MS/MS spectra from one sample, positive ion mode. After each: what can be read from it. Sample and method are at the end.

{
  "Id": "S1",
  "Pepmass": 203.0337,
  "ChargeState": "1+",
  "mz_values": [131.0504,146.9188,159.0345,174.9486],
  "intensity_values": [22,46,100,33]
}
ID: Reads as inorganic or metal-containing ion. This scan alone may not settle the call. Estimated probability 0.78. Observed at 5256 s. Energy setting: 35.

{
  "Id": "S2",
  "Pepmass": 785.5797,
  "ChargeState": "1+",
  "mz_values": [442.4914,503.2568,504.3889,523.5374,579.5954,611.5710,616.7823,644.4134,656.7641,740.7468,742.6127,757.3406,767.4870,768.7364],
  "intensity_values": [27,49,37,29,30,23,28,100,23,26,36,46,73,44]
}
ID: Likely the lipid PE 38:4 (C43H78NO8P, [M+NH4]+). Observed at 5256 s. Energy setting: 35.

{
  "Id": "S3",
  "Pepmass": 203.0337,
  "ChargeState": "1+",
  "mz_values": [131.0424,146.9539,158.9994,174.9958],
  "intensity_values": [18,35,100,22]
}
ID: Reads as inorganic or metal-containing ion. This scan alone may not settle the call. Estimated probability 0.78. Observed at 5258 s. Energy setting: 35.

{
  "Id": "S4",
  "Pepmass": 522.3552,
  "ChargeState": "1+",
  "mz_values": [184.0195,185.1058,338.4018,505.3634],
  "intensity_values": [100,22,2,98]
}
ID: Tentative composition C26H53NO7P+. This scan alone may not settle the call. Some main peaks are unassigned, so the spectrum may be mixed. Observed at 5274 s. Energy setting: 35.

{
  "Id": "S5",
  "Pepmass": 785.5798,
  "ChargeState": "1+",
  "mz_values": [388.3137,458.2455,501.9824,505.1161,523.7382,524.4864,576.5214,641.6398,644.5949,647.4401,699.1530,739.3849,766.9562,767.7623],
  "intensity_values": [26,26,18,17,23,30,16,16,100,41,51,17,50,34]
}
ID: Tentative composition C43H82N2O8P+. Some main peaks are unassigned, so the spectrum may be mixed. Observed at 5278 s. Energy setting: 35.

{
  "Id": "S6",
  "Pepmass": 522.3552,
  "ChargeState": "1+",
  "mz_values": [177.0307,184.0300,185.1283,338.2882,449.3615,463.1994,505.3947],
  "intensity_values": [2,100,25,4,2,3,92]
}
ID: Tentative composition C26H53NO7P+. This scan alone may not settle the call. Some main peaks are unassigned, so the spectrum may be mixed. Observed at 5278 s. Energy setting: 35.

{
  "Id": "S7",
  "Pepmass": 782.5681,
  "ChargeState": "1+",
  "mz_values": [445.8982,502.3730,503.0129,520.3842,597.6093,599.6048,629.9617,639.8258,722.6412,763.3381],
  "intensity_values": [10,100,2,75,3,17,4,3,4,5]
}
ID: Tentative composition C44H81NO8P+. Observed at 5279 s. Energy setting: 35.

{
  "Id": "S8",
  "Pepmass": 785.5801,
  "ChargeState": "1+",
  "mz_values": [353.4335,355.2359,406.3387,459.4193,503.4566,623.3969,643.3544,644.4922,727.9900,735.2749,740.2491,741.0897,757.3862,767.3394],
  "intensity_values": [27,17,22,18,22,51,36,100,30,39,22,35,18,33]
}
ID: Likely the lipid PE 38:4 (C43H78NO8P, [M+NH4]+). Some main peaks are unassigned, so the spectrum may be mixed. Observed at 5280 s. Energy setting: 35.

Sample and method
Listed for the study as a whole: Petroselinum crispum, blank sample
Mass spectrometer: LTQ-FT (Thermo Fisher Scientific)
Sample metadata: cultivar: Paramount; organism: Petroselinum crispum; treatment: greenhouse grown, 34S labeled; tissue: shoot
Project: LC-MS analysis of parsley
